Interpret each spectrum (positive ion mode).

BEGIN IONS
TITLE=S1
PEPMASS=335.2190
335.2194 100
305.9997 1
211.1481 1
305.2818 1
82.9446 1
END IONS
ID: Tentative composition C18H32NaO4+.

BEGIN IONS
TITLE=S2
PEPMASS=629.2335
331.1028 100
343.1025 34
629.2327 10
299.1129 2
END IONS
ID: Formula candidates: C31H37N2O12+, score 0.21.

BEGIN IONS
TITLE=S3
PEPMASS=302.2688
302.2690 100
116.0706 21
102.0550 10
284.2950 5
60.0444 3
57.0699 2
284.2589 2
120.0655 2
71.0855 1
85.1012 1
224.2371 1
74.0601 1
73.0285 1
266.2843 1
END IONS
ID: [M+H]+ of C17H35NO3; probably CCCCCCCCCCCCCNC(C(=O)O)C(C)O or a near isomer.
Possible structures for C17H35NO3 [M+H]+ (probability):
CCCCCCCCCCCCCNC(C(=O)O)C(C)O: 0.70
something else: 0.30
Peaks:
57.0699: C4H9+
60.0444: C2H6NO+
71.0855: C5H11+
85.1012: C6H13+
102.0550: C4H8NO2+
116.0706: C5H10NO2+
120.0655: C4H10NO3+
284.2589: C17H34NO2+ (loss of H2O)
302.2690: precursor

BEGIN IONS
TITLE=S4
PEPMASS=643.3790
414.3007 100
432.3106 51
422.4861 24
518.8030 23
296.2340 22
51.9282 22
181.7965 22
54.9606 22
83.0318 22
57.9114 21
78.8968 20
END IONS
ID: Ion C32H55N2O11+, likely [M+NH4]+ of C32H51NO11; structure open.

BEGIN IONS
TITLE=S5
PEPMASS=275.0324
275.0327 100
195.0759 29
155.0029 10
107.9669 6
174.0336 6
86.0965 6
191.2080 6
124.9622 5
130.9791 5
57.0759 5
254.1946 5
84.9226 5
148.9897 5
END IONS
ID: Neutral losses: SO3 to 195.0759.

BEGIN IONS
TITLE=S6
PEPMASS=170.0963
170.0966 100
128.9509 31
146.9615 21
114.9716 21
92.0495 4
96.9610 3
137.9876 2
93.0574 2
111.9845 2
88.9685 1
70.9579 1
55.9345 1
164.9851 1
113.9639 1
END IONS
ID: Tentative composition C12H12N+.

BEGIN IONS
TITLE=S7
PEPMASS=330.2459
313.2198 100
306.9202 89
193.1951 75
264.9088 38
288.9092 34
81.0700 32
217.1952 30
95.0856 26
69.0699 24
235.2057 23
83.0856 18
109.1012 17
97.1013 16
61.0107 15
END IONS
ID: Tentative composition C18H36NO2S+.
Peaks:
61.0107: C2H5S+
69.0699: C5H9+
81.0700: C6H9+
83.0856: C6H11+
95.0856: C7H11+
97.1013: C7H13+
109.1012: C8H13+
193.1951: C14H25+
217.1952: C16H25+
235.2057: C16H27O+ (loss of C2H9NOS)
313.2198: C18H33O2S+ (loss of NH3)

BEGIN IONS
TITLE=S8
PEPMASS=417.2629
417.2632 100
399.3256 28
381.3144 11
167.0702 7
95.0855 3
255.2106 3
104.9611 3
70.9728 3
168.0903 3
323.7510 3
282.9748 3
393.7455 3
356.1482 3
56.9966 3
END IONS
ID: Neutral losses: C6H10O5 to 255.2106. Low-mass fragments fit 95.0855 C7H11+.

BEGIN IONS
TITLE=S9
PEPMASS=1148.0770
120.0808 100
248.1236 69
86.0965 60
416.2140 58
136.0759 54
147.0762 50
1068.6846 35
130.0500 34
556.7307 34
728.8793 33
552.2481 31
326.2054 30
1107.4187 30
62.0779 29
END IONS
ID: Low-mass fragments fit 147.0762 C5H11N2O3+, 136.0759 C8H10NO+, 130.0500 C5H8NO3+, 120.0808 C8H10N+, 86.0965 C5H12N+.

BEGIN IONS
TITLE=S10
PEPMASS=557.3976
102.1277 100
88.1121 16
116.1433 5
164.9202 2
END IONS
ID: Low-mass fragments fit 102.1277 C6H16N+, 88.1121 C5H14N+. Formula candidates: C30H57N2O5S+, score 0.28.

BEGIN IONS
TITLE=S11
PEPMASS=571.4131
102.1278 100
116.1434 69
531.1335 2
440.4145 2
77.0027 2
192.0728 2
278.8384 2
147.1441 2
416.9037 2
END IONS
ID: Low-mass fragments fit 116.1434 C7H18N+, 102.1278 C6H16N+.

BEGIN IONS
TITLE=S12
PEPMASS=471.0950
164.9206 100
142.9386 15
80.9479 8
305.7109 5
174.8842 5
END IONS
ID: Reads as inorganic or metal-containing ion.

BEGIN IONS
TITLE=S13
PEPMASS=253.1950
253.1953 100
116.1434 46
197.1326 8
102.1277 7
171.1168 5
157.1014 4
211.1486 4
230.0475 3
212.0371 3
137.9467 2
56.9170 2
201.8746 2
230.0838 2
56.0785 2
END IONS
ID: Ion formula C19H25+; adduct and structure open. This ion alone may not settle the call.

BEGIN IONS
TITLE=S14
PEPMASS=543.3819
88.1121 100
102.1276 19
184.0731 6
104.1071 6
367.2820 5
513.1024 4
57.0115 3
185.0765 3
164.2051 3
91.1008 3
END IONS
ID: Low-mass fragments fit 104.1071 C5H14NO+, 102.1276 C6H16N+, 88.1121 C5H14N+.

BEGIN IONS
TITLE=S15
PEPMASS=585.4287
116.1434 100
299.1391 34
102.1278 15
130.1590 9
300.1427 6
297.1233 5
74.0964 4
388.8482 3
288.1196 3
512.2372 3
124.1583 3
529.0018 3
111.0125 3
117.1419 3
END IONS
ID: Low-mass fragments fit 130.1590 C8H20N+, 116.1434 C7H18N+, 102.1278 C6H16N+. Formula candidates: C32H61N2O5S+, score 0.17.

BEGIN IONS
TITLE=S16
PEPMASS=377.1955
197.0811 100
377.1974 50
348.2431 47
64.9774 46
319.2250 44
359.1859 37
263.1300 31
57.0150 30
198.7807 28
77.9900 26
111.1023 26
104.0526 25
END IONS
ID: Tentative composition C21H29O6+. Some main peaks are unassigned, so the spectrum may be mixed.

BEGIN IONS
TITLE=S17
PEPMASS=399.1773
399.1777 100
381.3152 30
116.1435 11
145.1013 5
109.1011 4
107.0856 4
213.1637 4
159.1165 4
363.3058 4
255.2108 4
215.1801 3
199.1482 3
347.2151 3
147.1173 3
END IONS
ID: Low-mass fragments fit 159.1165 C12H15+, 147.1173 C11H15+, 145.1013 C11H13+, 116.1435 C7H18N+, 109.1011 C8H13+, 107.0856 C8H11+.

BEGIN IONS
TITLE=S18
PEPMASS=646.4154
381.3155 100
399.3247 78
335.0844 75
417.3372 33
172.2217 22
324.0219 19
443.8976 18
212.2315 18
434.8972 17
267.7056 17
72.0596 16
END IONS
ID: Tentative composition C33H60NO11+.

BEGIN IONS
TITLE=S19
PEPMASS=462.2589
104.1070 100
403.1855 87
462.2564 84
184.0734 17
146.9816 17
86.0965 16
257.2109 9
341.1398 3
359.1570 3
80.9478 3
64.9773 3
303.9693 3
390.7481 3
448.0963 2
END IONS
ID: Neutral losses: C3H9N to 403.1855. Formula candidates: C20H42NNaO7P+, score 0.67. The first would be C20H42NO7P as [M+Na]+. Assuming C20H42NNaO7P+: assigned ions: 403.1855 C17H33NaO7P+, 257.2109 C15H29O3+, 146.9816 C2H5NaO4P+, 104.1070 C5H14NO+, 86.0965 C5H12N+. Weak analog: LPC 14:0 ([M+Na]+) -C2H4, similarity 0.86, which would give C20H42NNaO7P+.

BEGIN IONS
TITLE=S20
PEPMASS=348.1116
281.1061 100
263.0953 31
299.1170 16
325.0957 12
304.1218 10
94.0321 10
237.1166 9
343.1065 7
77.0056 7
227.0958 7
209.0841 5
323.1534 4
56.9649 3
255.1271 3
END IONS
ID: Reads as metal adduct ion.

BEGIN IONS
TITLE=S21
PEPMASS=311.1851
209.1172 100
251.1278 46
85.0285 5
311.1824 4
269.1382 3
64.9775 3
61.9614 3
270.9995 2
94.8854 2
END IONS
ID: Formula candidates: C17H27O5+, score 0.82. Assuming C17H27O5+: main product ions: 251.1278 C14H19O4+, 209.1172 C12H17O3+, 85.0285 C4H5O2+.

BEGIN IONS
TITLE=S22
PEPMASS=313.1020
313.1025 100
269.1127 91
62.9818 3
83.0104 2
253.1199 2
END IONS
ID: Neutral losses: CO2 to 269.1127. Formula candidates: C13H17N2O7+, score 0.16; C16H22ClO2S+, score 0.09.

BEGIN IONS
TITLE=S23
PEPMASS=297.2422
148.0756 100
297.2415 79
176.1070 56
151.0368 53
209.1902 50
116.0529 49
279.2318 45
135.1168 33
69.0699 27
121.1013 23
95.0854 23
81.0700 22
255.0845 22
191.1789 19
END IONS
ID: Ion C18H33O3+, likely [M+H]+ of C18H32O3; structure open.

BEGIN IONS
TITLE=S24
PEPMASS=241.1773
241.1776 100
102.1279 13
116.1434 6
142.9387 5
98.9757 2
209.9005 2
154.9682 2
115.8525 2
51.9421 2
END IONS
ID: Low-mass fragments fit 116.1434 C7H18N+, 102.1279 C6H16N+.

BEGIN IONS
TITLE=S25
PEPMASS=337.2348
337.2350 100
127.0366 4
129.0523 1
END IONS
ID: Tentative composition C18H34NaO4+.
Peaks:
127.0366: C4H8NaO3+
129.0523: C4H10NaO3+
337.2350: precursor

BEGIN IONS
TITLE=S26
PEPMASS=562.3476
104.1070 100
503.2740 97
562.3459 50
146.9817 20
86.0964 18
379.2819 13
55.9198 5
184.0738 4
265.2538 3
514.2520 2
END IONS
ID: Tentatively the lipid LPC 18:0;O (C26H54NO8P, [M+Na]+).
Peaks:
86.0964: C5H12N+
104.1070: C5H14NO+
146.9817: C2H5NaO4P+
379.2819: C21H40NaO4+
503.2740: C23H45NaO8P+ (loss of C3H9N)
562.3459: precursor

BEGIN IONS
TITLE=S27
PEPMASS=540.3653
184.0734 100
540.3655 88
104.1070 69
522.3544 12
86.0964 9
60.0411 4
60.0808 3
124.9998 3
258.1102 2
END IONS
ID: Ion C26H55NO8P+, likely [M+H]+ of C26H54NO8P; structure open.
Peaks:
86.0964: C5H12N+
104.1070: C5H14NO+
184.0734: C5H15NO4P+
522.3544: C26H53NO7P+ (loss of H2O)
540.3655: precursor

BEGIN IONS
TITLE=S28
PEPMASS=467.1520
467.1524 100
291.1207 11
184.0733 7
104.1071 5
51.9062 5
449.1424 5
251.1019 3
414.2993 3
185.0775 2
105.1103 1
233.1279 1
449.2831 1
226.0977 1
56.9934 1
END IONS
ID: Neutral losses: H2O to 449.1424, C6H8O6 to 291.1207. Low-mass fragments fit 104.1071 C5H14NO+.

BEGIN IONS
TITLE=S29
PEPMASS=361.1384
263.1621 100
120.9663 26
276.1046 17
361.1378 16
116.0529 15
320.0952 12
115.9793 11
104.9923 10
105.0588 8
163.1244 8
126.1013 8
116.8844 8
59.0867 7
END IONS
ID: Tentative composition C14H27NaO7P+.
Peaks:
263.1621: C14H24NaO3+ (loss of H3PO4)
361.1378: precursor
